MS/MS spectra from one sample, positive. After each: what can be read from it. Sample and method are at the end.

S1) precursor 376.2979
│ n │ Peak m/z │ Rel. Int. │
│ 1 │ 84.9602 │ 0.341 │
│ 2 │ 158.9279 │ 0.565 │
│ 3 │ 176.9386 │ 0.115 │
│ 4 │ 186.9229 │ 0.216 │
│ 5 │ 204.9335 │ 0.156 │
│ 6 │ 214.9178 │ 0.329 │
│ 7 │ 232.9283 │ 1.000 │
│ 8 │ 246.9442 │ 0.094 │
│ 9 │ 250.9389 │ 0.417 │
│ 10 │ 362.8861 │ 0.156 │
Ion formula C22H43KNO+; adduct and structure open. Another ion of the same compound would help confirm this. Much of the strong signal is not assigned to this ion. The spectrum may be mixed. Observed at 11.5 min. Collision energy 40.

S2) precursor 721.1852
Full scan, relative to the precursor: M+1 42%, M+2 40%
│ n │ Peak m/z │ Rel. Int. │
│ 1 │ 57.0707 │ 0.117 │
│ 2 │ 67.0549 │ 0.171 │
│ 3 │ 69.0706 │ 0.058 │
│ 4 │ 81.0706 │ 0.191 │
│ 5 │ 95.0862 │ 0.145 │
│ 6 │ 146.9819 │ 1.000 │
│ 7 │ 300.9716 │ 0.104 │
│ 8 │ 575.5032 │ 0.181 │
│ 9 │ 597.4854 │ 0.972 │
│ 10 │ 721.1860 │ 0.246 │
Fragments with one fitting formula: 95.0862 C7H11+, 81.0706 C6H9+, 69.0706 C5H9+, 67.0549 C5H7+. No confident formula. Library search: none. Observed at 11.4 min. Collision energy 40.

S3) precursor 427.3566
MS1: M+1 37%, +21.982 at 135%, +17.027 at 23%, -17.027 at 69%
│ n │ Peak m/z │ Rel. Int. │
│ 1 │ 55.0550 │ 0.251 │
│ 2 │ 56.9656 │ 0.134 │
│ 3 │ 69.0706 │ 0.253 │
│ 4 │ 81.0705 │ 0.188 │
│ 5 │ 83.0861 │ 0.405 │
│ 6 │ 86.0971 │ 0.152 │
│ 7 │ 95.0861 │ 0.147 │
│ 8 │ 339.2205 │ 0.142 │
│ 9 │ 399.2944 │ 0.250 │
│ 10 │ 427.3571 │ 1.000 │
Fragments with one fitting formula: 95.0861 C7H11+, 86.0971 C5H12N+, 83.0861 C6H11+, 81.0705 C6H9+, 69.0706 C5H9+. No confident formula. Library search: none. Observed at 11.6 min. Collision energy 40.

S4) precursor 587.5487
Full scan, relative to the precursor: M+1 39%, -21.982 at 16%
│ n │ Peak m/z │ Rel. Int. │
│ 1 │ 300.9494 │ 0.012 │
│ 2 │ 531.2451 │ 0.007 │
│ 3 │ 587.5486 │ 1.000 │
Ion formula C36H72N2NaO2+; adduct and structure open. Another ion of the same compound would help confirm this. Observed at 11.6 min. Collision energy 40.

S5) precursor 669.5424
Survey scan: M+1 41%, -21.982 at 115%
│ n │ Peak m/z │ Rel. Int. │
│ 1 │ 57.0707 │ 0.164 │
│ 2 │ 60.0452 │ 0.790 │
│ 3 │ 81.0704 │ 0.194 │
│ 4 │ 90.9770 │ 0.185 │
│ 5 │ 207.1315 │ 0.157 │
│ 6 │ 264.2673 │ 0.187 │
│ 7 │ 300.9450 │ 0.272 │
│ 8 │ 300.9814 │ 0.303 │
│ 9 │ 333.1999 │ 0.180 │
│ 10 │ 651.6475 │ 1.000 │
Fragments with one fitting formula: 81.0704 C6H9+. No confident formula. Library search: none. Observed at 11.5 min. Collision energy 40.

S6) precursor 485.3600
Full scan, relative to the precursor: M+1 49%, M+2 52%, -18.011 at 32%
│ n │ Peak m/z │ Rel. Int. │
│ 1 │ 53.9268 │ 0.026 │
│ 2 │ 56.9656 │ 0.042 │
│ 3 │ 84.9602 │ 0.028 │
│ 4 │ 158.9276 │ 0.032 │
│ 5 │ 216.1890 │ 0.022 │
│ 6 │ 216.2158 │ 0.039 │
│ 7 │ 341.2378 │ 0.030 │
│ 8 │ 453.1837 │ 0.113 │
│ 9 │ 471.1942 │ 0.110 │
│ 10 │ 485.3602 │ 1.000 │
No confident formula. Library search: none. Observed at 11.6 min. Collision energy 40.

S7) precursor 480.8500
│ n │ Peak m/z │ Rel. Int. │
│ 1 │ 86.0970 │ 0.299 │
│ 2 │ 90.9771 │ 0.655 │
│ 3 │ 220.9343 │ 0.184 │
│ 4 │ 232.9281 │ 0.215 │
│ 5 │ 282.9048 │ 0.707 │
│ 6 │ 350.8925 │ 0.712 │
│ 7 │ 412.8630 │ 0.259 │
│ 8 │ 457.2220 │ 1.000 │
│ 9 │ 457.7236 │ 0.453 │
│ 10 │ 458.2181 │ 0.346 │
Reads as inorganic or metal-containing ion. (p = 0.65) The spectrum may be mixed. Observed at 11.5 min. Collision energy 40.

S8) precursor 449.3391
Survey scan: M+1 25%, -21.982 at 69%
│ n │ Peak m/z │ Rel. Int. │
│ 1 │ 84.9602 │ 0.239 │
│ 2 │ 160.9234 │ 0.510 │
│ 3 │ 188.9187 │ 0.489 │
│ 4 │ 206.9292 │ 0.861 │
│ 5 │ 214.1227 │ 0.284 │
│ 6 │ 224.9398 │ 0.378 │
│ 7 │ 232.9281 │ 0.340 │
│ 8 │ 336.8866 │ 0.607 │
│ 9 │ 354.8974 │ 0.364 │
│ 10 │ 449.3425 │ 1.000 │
Ion formula probably C29H46NaO2+. Another ion of the same compound would help confirm this. Much of the strong signal is not assigned to this ion. Observed at 11.6 min. Collision energy 40.

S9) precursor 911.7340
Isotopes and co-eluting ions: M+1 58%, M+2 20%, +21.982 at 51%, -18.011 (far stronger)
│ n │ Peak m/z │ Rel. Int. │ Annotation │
│ 1 │ 67.0550 │ 0.043 │ C5H7+ │
│ 2 │ 69.0705 │ 0.019 │ C5H9+ │
│ 3 │ 79.0548 │ 0.021 │ C6H7+ │
│ 4 │ 81.0705 │ 0.057 │ C6H9+ │
│ 5 │ 95.0861 │ 0.045 │ C7H11+ │
│ 6 │ 109.1015 │ 0.019 │ C8H13+ │
│ 7 │ 337.2344 │ 0.089 │  │
│ 8 │ 631.4915 │ 0.023 │ C37H68NaO6+ │
│ 9 │ 655.4852 │ 0.024 │  │
│ 10 │ 911.7301 │ 1.000 │ C55H100NaO8+ (precursor) │
Ion formula probably C55H100NaO8+. (p = 0.73). Observed at 11.5 min. Collision energy 40.

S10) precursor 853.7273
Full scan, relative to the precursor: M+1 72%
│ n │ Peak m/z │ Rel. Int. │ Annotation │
│ 1 │ 67.0550 │ 0.447 │ C5H7+ │
│ 2 │ 69.0705 │ 0.264 │ C5H9+ │
│ 3 │ 79.0548 │ 0.229 │ C6H7+ │
│ 4 │ 81.0705 │ 0.470 │ C6H9+ │
│ 5 │ 93.0704 │ 0.278 │ C7H9+ │
│ 6 │ 95.0860 │ 0.413 │ C7H11+ │
│ 7 │ 107.0859 │ 0.186 │ C8H11+ │
│ 8 │ 121.1014 │ 0.195 │ C9H13+ │
│ 9 │ 599.5020 │ 0.290 │ C37H68NaO4+ │
│ 10 │ 853.7291 │ 1.000 │ C53H98NaO6+ (precursor) │
Likely formula C53H98O6 ([M+Na]+, ion C53H98NaO6+). Class: Glycerolipids. (p = 0.72). Observed at 11.4 min. Collision energy 40.

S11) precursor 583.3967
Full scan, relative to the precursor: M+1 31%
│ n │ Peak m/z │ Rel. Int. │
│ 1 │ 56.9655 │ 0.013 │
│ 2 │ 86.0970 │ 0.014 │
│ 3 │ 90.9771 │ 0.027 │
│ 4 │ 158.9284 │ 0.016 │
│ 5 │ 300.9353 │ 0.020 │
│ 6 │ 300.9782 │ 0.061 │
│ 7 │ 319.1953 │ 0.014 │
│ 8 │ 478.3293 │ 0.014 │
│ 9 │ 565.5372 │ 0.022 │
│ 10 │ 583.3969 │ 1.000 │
Fragments with one fitting formula: 86.0970 C5H12N+. No confident formula. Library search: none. Observed at 11.5 min. Collision energy 40.

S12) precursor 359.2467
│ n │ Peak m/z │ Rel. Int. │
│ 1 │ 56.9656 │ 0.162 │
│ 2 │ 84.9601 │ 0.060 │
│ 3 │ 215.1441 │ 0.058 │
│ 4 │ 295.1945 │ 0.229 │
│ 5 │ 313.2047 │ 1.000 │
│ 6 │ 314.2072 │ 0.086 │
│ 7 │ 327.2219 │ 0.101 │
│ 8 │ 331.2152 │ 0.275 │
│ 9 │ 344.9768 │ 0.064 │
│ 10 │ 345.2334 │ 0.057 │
Precursor loses C2H4 to 331.2152, CH4O to 327.2219, C2H6O to 313.2047. No confident formula. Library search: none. Observed at 11.6 min. Collision energy 40.

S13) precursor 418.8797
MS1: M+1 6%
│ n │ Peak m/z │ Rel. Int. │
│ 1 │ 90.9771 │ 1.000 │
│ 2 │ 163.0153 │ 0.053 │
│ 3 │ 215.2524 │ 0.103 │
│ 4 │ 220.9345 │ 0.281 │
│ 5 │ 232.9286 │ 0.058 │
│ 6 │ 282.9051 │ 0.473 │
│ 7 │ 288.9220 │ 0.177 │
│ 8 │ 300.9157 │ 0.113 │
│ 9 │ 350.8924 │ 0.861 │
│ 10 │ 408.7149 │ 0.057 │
Reads as inorganic or metal-containing ion. (p = 0.80). Observed at 11.5 min. Collision energy 40.

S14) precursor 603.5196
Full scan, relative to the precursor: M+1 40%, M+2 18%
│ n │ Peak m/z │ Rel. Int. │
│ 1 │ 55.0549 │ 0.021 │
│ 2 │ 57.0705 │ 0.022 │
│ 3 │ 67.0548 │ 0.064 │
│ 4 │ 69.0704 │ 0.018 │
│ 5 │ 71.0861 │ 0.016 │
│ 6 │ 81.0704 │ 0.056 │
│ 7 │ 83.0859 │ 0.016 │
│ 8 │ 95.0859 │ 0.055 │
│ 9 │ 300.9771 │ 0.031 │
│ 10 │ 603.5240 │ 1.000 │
Formula candidates: C35H71O7+ 0.86. If right, neutral C35H70O7, [M+H]+. If C35H71O7+: peaks explained: 95.0859 C7H11+, 83.0859 C6H11+, 81.0704 C6H9+, 71.0861 C5H11+, 69.0704 C5H9+, 67.0548 C5H7+, 57.0705 C4H9+, 55.0549 C4H7+. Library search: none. Observed at 11.4 min. Collision energy 40.

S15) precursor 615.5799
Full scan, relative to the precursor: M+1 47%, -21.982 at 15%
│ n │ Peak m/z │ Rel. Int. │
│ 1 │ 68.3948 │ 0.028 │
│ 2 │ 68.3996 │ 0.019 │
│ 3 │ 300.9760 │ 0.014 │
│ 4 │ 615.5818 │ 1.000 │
Ion formula probably C38H76N2NaO2+. Another ion of the same compound would help confirm this. Observed at 11.6 min. Collision energy 40.

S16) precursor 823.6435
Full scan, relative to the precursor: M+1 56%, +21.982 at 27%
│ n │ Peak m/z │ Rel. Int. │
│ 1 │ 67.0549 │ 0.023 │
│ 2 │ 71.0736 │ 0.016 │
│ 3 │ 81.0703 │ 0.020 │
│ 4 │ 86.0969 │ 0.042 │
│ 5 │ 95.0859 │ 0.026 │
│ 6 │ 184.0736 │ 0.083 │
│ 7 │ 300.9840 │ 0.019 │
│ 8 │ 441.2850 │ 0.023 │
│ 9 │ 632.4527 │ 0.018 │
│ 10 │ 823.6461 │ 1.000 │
Fragments with one fitting formula: 95.0859 C7H11+, 86.0969 C5H12N+, 81.0703 C6H9+, 67.0549 C5H7+. No confident formula. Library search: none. Observed at 11.5 min. Collision energy 40.

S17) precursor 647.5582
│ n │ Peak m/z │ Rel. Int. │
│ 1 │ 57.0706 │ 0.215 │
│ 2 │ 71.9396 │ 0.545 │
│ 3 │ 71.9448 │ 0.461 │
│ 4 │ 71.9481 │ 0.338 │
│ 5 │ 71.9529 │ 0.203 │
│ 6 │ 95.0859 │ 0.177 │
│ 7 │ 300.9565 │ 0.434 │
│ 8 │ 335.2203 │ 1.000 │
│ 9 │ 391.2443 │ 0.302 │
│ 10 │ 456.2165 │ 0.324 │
Fragments with one fitting formula: 95.0859 C7H11+, 57.0706 C4H9+. No confident formula. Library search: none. The spectrum may be mixed. Observed at 11.5 min. Collision energy 40.

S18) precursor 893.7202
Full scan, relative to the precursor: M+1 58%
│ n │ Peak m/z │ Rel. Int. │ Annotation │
│ 1 │ 67.0549 │ 0.081 │ C5H7+ │
│ 2 │ 69.0706 │ 0.031 │ C5H9+ │
│ 3 │ 79.0547 │ 0.028 │ C6H7+ │
│ 4 │ 81.0704 │ 0.085 │ C6H9+ │
│ 5 │ 93.0703 │ 0.034 │ C7H9+ │
│ 6 │ 95.0860 │ 0.059 │ C7H11+ │
│ 7 │ 109.1015 │ 0.029 │ C8H13+ │
│ 8 │ 300.9668 │ 0.027 │  │
│ 9 │ 613.4822 │ 0.055 │  │
│ 10 │ 893.7195 │ 1.000 │ C55H98NaO7+ (precursor) │
Ion formula probably C55H98NaO7+. Observed at 11.5 min. Collision energy 40.

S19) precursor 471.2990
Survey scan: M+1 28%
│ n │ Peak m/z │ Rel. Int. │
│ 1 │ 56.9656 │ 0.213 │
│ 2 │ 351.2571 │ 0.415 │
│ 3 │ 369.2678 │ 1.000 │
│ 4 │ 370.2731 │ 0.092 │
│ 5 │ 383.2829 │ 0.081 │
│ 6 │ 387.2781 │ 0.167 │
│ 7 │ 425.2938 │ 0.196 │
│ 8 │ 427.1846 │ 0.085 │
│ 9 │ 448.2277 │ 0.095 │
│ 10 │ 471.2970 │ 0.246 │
Precursor loses CH2O2 to 425.2938. No confident formula. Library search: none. Observed at 11.5 min. Collision energy 40.

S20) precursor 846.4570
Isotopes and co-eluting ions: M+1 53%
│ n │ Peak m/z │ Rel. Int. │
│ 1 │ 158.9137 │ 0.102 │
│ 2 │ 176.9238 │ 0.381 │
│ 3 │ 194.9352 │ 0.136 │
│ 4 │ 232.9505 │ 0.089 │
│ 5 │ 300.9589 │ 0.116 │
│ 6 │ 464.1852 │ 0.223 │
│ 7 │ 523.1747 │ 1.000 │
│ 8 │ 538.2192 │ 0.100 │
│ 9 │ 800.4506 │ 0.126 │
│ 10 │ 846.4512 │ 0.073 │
No confident formula. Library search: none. Observed at 11.4 min. Collision energy 40.

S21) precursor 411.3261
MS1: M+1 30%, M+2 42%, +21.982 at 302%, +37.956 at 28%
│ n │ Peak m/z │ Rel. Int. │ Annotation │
│ 1 │ 81.0705 │ 0.100 │ C6H9+ │
│ 2 │ 95.0861 │ 0.146 │ C7H11+ │
│ 3 │ 107.0858 │ 0.110 │ C8H11+ │
│ 4 │ 121.1015 │ 0.088 │ C9H13+ │
│ 5 │ 149.1326 │ 0.101 │ C11H17+ │
│ 6 │ 151.0755 │ 1.000 │ C9H11O2+ │
│ 7 │ 163.1482 │ 0.152 │ C12H19+ │
│ 8 │ 191.1069 │ 0.110 │ C12H15O2+ │
│ 9 │ 319.1951 │ 0.114 │  │
│ 10 │ 411.3213 │ 0.363 │  │
Tentatively beta-Tocotrienol, CC(C)=CCCC(C)=CCCC(C)=CCCC1(C)CCc2c(C)c(O)cc(C)c2O1 or a related isomer (C28H42O2, [M+H]+). Class: Prenol lipids. (p = 0.51). Observed at 11.4 min. Collision energy 40.
Structure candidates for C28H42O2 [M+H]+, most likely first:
  beta-Tocotrienol, CC(C)=CCCC(C)=CCCC(C)=CCCC1(C)CCc2c(C)c(O)cc(C)c2O1 0.28
  gamma-Tocotrienol, CC(C)=CCCC(C)=CCCC(C)=CCCC1(C)CCc2cc(O)c(C)c(C)c2O1 0.11
  CC(C)=CCCC(C)=CCCC(C)=CCCC1(C)CCc2c(cc(C)c(O)c2C)O1 0.06
  CC(C)=CCCC(C)=CCCC(C)=CCCC1(C)CCc2cc(C)c(C)c(O)c2O1 0.05
  2,3-dimethyl-6-geranylgeranyl-1,4-benzoquinol, CC(C)=CCCC(C)=CCCC(C)=CCCC(C)=CCc1cc(O)c(C)c(C)c1O 0.03
  none of these 0.47

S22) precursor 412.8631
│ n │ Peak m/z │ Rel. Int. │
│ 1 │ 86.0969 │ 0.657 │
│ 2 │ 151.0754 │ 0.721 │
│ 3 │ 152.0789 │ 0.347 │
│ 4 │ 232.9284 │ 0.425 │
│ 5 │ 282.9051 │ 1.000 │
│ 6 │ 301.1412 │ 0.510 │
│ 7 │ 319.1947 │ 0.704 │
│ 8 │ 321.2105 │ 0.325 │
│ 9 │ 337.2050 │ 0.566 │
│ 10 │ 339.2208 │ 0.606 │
Fragments with one fitting formula: 86.0969 C5H12N+. No confident formula. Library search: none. The spectrum may be mixed. Observed at 11.5 min. Collision energy 40.

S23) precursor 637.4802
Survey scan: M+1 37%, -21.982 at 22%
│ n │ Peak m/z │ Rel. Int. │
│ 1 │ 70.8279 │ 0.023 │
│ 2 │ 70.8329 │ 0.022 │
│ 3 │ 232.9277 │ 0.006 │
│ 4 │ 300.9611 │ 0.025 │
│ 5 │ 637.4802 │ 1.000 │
Ion formula C39H66NaO5+; adduct and structure open. Another ion of the same compound would help confirm this. Observed at 11.5 min. Collision energy 40.

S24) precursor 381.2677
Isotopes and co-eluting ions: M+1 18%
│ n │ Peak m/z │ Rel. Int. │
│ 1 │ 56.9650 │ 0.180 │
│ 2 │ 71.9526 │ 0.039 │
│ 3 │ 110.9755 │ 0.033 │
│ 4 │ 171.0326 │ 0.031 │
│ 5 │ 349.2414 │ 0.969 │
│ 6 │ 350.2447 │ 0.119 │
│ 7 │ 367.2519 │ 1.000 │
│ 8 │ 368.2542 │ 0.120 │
Precursor loses CH4O to 349.2414. Formula candidates: C19H41O5S+ 0.32. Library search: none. Observed at 11.4 min. Collision energy 40.

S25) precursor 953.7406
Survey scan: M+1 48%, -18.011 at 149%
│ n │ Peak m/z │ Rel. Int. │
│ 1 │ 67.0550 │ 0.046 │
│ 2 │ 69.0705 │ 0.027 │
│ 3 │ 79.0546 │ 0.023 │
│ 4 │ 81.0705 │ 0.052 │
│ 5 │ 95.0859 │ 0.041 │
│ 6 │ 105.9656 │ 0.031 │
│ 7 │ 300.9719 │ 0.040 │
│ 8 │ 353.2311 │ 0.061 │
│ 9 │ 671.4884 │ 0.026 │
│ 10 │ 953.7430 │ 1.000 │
Fragments with one fitting formula: 95.0859 C7H11+, 81.0705 C6H9+, 79.0546 C6H7+, 69.0705 C5H9+, 67.0550 C5H7+. No confident formula. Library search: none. Observed at 11.5 min. Collision energy 40.

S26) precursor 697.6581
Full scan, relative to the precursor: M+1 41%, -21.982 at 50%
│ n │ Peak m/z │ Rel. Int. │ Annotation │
│ 1 │ 56.9657 │ 0.092 │  │
│ 2 │ 86.0969 │ 0.338 │ C5H12N+ │
│ 3 │ 91.0539 │ 0.084 │ C7H7+ │
│ 4 │ 163.0161 │ 0.094 │  │
│ 5 │ 232.9292 │ 0.104 │  │
│ 6 │ 300.9555 │ 0.287 │  │
│ 7 │ 319.1946 │ 0.286 │  │
│ 8 │ 337.2047 │ 0.157 │  │
│ 9 │ 360.3239 │ 1.000 │ C22H43NNaO+ │
│ 10 │ 478.3278 │ 0.191 │  │
Ion formula probably C44H86N2NaO2+. Another ion of the same compound would help confirm this. (p = 0.80). Observed at 11.6 min. Collision energy 40.

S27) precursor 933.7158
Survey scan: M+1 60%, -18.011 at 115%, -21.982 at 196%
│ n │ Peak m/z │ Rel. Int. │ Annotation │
│ 1 │ 67.0550 │ 0.065 │ C5H7+ │
│ 2 │ 79.0551 │ 0.027 │ C6H7+ │
│ 3 │ 81.0704 │ 0.064 │ C6H9+ │
│ 4 │ 91.0546 │ 0.023 │ C7H7+ │
│ 5 │ 93.0706 │ 0.031 │ C7H9+ │
│ 6 │ 95.0860 │ 0.052 │ C7H11+ │
│ 7 │ 300.9745 │ 0.032 │  │
│ 8 │ 335.2202 │ 0.042 │ C18H32NaO4+ │
│ 9 │ 653.4734 │ 0.038 │  │
│ 10 │ 933.7131 │ 1.000 │ C57H98NaO8+ (precursor) │
Ion formula probably C57H98NaO8+. Observed at 11.5 min. Collision energy 40.

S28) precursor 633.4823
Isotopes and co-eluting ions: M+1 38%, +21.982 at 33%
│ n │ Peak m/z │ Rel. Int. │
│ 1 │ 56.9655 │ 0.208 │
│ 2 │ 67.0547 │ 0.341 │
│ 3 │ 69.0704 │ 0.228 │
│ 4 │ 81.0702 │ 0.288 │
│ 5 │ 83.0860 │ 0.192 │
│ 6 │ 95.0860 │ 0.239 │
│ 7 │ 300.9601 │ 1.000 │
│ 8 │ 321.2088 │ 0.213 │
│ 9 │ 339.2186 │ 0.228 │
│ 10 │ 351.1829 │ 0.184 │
Fragments with one fitting formula: 95.0860 C7H11+, 83.0860 C6H11+, 81.0702 C6H9+, 69.0704 C5H9+, 67.0547 C5H7+. No confident formula. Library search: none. Observed at 11.5 min. Collision energy 40.

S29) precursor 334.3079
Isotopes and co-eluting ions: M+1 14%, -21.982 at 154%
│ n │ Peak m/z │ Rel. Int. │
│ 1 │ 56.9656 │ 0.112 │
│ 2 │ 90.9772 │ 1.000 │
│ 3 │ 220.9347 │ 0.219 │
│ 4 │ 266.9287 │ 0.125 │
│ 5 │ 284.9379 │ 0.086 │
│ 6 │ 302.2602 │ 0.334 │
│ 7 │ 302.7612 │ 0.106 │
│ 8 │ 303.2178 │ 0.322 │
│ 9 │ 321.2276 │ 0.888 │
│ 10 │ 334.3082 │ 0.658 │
Ion formula C20H41NNaO+; adduct and structure open. Another ion of the same compound would help confirm this. Much of the strong signal is not assigned to this ion. Observed at 11.5 min. Collision energy 40.

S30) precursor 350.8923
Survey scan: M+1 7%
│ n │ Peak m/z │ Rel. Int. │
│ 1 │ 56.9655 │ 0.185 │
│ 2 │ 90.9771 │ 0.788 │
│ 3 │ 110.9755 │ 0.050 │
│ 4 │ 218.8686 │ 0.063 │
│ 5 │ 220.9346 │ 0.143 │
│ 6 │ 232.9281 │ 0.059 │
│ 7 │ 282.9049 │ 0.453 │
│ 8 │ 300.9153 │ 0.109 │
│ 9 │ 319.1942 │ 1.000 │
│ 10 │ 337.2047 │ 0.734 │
Reads as inorganic or metal-containing ion. (p = 0.80). Observed at 11.4 min. Collision energy 40.

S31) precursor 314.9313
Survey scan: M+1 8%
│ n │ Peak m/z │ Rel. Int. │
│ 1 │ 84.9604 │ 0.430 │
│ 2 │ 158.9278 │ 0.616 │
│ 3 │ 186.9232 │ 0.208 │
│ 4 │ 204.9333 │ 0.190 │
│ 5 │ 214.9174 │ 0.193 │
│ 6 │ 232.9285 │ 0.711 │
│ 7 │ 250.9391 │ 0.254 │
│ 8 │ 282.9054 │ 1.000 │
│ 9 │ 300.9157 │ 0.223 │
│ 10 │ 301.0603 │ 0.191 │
Reads as inorganic or metal-containing ion. (p = 0.80). Observed at 11.5 min. Collision energy 40.

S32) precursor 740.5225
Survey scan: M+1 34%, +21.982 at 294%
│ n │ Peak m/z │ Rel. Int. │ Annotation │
│ 1 │ 67.0549 │ 0.064 │ C5H7+ │
│ 2 │ 81.0704 │ 0.054 │ C6H9+ │
│ 3 │ 95.0860 │ 0.036 │  │
│ 4 │ 98.0604 │ 0.046 │ C5H8NO+ │
│ 5 │ 215.8659 │ 0.091 │  │
│ 6 │ 215.8930 │ 0.052 │  │
│ 7 │ 300.9657 │ 0.045 │  │
│ 8 │ 306.2791 │ 1.000 │ C20H36NO+ │
│ 9 │ 307.2818 │ 0.056 │  │
│ 10 │ 433.2322 │ 0.122 │  │
Tentatively LNAPE 18:2/N-18:2, CCCCCC=CCC=CCCCCCCCC(=O)NCCOP(=O)(O)OCC(O)COC(=O)CCCCCCCC=CCC=CCCCCC or a related isomer (C41H74NO8P, [M+H]+). Class: Glycerophospholipids. (p = 0.59). Observed at 11.5 min. Collision energy 40.
Structure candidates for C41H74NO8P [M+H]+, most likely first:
  LNAPE 18:2/N-18:2, CCCCCC=CCC=CCCCCCCCC(=O)NCCOP(=O)(O)OCC(O)COC(=O)CCCCCCCC=CCC=CCCCCC 0.59
  none of these 0.41

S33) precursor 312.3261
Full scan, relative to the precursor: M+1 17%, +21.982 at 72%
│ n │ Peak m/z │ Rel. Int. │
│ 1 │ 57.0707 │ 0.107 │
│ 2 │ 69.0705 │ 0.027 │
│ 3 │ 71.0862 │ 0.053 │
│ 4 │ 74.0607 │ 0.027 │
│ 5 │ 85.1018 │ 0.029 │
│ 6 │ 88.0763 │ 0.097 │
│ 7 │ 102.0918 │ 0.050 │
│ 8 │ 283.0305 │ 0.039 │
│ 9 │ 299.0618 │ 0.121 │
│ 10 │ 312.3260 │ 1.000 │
Fragments with one fitting formula: 102.0918 C5H12NO+, 88.0763 C4H10NO+, 85.1018 C6H13+, 74.0607 C3H8NO+, 71.0862 C5H11+, 69.0705 C5H9+. No confident formula. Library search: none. Observed at 11.5 min. Collision energy 40.

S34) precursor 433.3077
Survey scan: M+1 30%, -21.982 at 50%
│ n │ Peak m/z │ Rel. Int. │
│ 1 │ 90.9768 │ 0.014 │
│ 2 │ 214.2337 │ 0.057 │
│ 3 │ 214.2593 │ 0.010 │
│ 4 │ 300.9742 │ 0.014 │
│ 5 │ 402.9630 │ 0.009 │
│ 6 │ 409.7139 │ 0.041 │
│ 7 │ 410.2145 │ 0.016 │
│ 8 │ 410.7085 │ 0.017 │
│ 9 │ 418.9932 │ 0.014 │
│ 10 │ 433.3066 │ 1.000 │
Ion formula C28H42NaO2+; adduct and structure open. Another ion of the same compound would help confirm this. Observed at 11.5 min. Collision energy 40.

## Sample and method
Organism or sample type: Triticum aestivum
Acquired on: Thermo Q Exactive HF-X Orbitrap
Run details: extract: 80% methanol; method: positive polarity, C18; strain: Zhoumai 22; material: grain; cultivar: ZM22; sample source: wheat grains
Data set: Comparative untargeted metabolomics analysis the wheat grains in cultivars zhengmai 7698 and zhoumai 22
